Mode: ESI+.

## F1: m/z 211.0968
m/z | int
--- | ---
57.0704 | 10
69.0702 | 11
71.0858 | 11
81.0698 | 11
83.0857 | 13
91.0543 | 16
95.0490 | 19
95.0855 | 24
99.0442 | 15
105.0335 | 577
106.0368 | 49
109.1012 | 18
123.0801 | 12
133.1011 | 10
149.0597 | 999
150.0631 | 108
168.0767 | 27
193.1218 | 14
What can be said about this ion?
Peaks explained: 149.0597 C9H9O2+, 105.0335 C7H5O+. Tentatively 2-(2-Hydroxyethoxy)ethyl benzoate, O=C(OCCOCCO)c1ccccc1 or a related isomer (C11H14O4, [M+H]+). Likely class: Benzene and substituted derivatives. Confidence 0.52. Retention 4.0 min.
Possible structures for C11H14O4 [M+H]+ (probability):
0.44 2-(2-Hydroxyethoxy)ethyl benzoate, O=C(OCCOCCO)c1ccccc1
0.56 none of these

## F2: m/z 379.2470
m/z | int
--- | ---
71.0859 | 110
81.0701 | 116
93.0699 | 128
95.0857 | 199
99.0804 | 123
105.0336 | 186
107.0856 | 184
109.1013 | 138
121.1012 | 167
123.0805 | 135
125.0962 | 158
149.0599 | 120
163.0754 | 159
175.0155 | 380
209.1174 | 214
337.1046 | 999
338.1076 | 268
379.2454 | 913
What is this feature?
Best ion formula, uncertain: C22H35O5+. This scan alone may not settle the call. Confidence 0.79. Retention 4.0 min.

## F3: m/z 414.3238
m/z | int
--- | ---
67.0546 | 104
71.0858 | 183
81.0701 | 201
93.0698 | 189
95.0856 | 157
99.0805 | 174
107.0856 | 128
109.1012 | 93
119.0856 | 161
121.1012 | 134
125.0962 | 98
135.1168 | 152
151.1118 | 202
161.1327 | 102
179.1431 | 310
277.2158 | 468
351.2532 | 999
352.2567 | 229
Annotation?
Ion C23H44NO5+, likely [M+NH4]+ of C23H40O5; structure open. Confidence 0.88. Retention 4.0 min.

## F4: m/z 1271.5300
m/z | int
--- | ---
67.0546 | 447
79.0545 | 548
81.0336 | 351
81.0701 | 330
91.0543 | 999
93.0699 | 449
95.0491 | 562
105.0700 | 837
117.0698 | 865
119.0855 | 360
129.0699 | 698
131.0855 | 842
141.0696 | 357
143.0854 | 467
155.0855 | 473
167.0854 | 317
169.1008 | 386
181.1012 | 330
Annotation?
Small ions: 155.0855 C12H11+, 143.0854 C11H11+, 131.0855 C10H11+, 129.0699 C10H9+, 117.0698 C9H9+, 105.0700 C8H9+, 91.0543 C7H7+, 79.0545 C6H7+. Possible markers: 91.0543 (benzyl or tropylium). Retention 4.0 min.

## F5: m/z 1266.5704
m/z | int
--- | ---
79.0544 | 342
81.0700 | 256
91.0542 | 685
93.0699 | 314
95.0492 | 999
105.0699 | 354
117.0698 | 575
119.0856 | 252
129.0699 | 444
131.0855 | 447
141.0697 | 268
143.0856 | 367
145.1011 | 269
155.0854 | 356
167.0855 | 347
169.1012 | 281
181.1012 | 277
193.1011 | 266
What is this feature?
Small ions: 155.0854 C12H11+, 143.0856 C11H11+, 131.0855 C10H11+, 129.0699 C10H9+, 117.0698 C9H9+, 105.0699 C8H9+, 91.0542 C7H7+, 79.0544 C6H7+. Possible markers: 91.0542 (benzyl or tropylium). Retention 4.0 min.

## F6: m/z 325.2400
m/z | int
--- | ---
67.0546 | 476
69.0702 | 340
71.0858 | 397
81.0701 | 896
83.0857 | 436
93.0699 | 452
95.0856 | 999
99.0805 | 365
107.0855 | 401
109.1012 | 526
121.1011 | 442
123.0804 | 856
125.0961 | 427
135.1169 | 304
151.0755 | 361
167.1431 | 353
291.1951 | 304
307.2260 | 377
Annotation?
Main product ions: 123.0804 C8H11O+, 109.1012 C8H13+, 95.0856 C7H11+, 93.0699 C7H9+, 81.0701 C6H9+, 67.0546 C5H7+. Best ion formula, uncertain: C19H33O4+. Confidence 0.72. Retention 4.0 min.

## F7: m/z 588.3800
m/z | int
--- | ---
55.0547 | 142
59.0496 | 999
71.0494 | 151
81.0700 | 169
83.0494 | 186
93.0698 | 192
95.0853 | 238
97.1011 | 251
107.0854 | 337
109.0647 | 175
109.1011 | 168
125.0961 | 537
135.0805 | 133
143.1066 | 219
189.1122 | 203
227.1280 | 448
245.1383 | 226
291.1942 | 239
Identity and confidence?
Tentative formulas, best first: C34H55NO5P+ 0.14. Small ions: 109.1011 C8H13+, 107.0854 C8H11+, 97.1011 C7H13+, 95.0853 C7H11+, 93.0698 C7H9+, 83.0494 C5H7O+, 81.0700 C6H9+, 59.0496 C3H7O+. Retention 4.0 min.

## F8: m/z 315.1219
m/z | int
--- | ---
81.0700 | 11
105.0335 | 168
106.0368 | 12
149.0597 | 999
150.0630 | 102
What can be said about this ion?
Peaks explained: 149.0597 C9H9O2+, 105.0335 C7H5O+. [M+H]+ of C18H18O5, probably Diethylene glycol dibenzoate, O=C(OCCOCCOC(=O)c1ccccc1)c1ccccc1. Confidence 0.84. Retention 4.0 min.
Possible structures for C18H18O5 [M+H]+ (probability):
0.84 Diethylene glycol dibenzoate, O=C(OCCOCCOC(=O)c1ccccc1)c1ccccc1
0.16 none of these

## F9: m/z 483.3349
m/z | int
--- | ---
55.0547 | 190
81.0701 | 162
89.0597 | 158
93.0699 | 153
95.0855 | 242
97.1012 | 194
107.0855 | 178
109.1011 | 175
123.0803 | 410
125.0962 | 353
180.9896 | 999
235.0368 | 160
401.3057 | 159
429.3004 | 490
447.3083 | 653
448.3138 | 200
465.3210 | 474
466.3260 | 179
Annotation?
Best ion formula, uncertain: C27H47O7+. This scan alone may not settle the call. Confidence 0.52. Retention 4.0 min.

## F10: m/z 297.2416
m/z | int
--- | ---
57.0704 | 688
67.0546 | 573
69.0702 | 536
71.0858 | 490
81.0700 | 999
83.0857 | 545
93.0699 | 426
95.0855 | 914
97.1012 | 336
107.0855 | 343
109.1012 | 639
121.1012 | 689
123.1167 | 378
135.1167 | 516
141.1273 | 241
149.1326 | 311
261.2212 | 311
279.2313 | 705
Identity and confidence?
Assigned ions: 279.2313 C18H31O2+, 121.1012 C9H13+, 109.1012 C8H13+, 95.0855 C7H11+, 81.0700 C6H9+, 57.0704 C4H9+. Tentatively the lipid FA 18:1;O2 (C18H34O4, [M+H-H2O]+). Confidence 0.53. Retention 4.0 min.

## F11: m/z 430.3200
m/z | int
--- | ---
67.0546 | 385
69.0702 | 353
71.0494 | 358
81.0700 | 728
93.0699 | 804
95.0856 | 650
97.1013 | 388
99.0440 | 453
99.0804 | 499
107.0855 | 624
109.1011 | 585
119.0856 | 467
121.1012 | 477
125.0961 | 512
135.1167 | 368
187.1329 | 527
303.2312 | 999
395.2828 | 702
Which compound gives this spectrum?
Losses from the precursor: H2O + NH3 to 395.2828. Small ions: 121.1012 C9H13+, 119.0856 C9H11+, 109.1011 C8H13+, 107.0855 C8H11+, 97.1013 C7H13+, 95.0856 C7H11+, 93.0699 C7H9+, 81.0700 C6H9+. Retention 4.0 min.

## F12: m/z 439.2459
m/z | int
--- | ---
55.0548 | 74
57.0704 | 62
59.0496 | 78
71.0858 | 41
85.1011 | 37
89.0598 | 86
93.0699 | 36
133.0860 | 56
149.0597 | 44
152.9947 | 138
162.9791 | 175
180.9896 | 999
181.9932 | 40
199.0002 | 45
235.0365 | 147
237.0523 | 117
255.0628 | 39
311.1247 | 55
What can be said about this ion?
Peaks explained: 235.0365 C8H12O6P+, 180.9896 C4H6O6P+, 162.9791 C4H4O5P+, 152.9947 C3H6O5P+. Ion C20H40O8P+, likely [M+H]+ of C20H39O8P; structure open. Confidence 0.77. Retention 4.0 min.
Possible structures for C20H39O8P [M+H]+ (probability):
0.12 CCCCOC(=O)C(CC(=O)OCCCCO)P(=O)(OCCCC)OCCCC (in silico)
0.03 CCCCOC(=O)C(CC(=O)OCC(O)CC)P(=O)(OCCCC)OCCCC (in silico)
0.85 none of these

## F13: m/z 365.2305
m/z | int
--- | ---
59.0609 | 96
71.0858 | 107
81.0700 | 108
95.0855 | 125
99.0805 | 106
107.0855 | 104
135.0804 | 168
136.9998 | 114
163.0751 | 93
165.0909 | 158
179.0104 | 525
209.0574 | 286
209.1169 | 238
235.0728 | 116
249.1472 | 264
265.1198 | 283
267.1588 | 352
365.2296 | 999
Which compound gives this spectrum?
Small ions: 107.0855 C8H11+, 95.0855 C7H11+, 81.0700 C6H9+, 71.0858 C5H11+, 59.0609 C2H7N2+. Retention 4.0 min.

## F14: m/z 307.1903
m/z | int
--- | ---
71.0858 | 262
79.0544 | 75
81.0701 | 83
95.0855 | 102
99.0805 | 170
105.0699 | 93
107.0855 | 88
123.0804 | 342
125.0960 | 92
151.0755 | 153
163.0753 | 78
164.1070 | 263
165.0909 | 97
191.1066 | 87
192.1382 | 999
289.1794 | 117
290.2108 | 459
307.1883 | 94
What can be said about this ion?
Composition C18H27O4+; not identified further. This scan alone may not settle the call. Much of the strong signal is not assigned to this ion. Retention 4.0 min.

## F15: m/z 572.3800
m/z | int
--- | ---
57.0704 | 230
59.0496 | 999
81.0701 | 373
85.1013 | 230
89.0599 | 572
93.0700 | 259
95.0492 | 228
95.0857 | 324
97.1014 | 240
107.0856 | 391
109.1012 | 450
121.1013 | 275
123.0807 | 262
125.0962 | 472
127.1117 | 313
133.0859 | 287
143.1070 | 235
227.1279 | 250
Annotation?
Ion C30H54NO9+, likely [M+NH4]+ of C30H50O9; structure open. This ion alone may not settle the call. Confidence 0.72. Retention 4.0 min.

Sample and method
Organism: Homo sapiens
Acquired on: Q Exactive
Time: day 3
Material: oral cavity swab
Extract: ethanol-water (9:1)
Method: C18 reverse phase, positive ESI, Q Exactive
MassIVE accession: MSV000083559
